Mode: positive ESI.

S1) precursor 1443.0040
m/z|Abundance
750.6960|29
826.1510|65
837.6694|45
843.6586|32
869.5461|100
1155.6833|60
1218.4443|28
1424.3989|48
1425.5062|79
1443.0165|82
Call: Ion formula probably C79H146NO17P2+. This scan alone may not settle the call. Much of the strong signal is not assigned to this ion. It comes off at 3903 s.

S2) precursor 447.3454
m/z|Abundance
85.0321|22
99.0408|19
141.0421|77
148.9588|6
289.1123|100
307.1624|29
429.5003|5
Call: Ion formula probably C28H47O4+. This scan alone may not settle the call. Much of the strong signal is not assigned to this ion. It comes off at 3904 s.

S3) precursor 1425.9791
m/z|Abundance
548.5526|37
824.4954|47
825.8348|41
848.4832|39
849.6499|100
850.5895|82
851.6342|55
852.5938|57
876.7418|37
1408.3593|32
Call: Ion formula probably C79H143O17P2+. This ion alone may not settle the call. Much of the strong signal is not assigned to this ion. It comes off at 3907 s.

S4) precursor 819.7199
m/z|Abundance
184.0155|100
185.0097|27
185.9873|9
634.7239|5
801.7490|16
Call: Tentatively the lipid PE-Cer 45:0;O2 (C47H97N2O6P, [M+H]+). The selected precursor is its M+2 isotope peak. It comes off at 3909 s.

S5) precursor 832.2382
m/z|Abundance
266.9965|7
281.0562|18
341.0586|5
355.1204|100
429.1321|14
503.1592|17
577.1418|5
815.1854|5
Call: Reads as siloxane background ion. This scan alone may not settle the call. It comes off at 3912 s.

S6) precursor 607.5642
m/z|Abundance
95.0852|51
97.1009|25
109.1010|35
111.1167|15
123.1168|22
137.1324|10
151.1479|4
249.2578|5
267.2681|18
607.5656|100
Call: Ion formula C39H75O4+; adduct and structure open. Class: Glycerolipids. It comes off at 3913 s.
Fragment ions: m/z 95.0852 C7H11+ | m/z 97.1009 C7H13+ | m/z 109.1010 C8H13+ | m/z 111.1167 C8H15+ | m/z 123.1168 C9H15+ | m/z 137.1324 C10H17+ | m/z 151.1479 C11H19+ | m/z 249.2578 C18H33+ | m/z 267.2681 C18H35O+ | m/z 607.5656 C39H75O4+ (precursor)

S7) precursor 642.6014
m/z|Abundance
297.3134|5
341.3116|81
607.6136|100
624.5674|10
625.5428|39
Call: Ion formula probably C39H80NO5+. This scan alone may not settle the call. It comes off at 3914 s.

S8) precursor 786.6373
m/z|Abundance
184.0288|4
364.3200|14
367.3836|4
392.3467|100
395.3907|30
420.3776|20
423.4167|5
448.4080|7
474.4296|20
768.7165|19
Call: Ion formula C45H89NO7P+; adduct and structure open. This scan alone may not settle the call. It comes off at 3916 s.

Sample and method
Species: Homo sapiens
Acquired on: LTQ Orbitrap Velos
This injection: time: 3 hours; material: Calu-3 2B4 cells; method: lipidomics, positive mode; treatment: MERS-CoV delta16 mutant infection
Study: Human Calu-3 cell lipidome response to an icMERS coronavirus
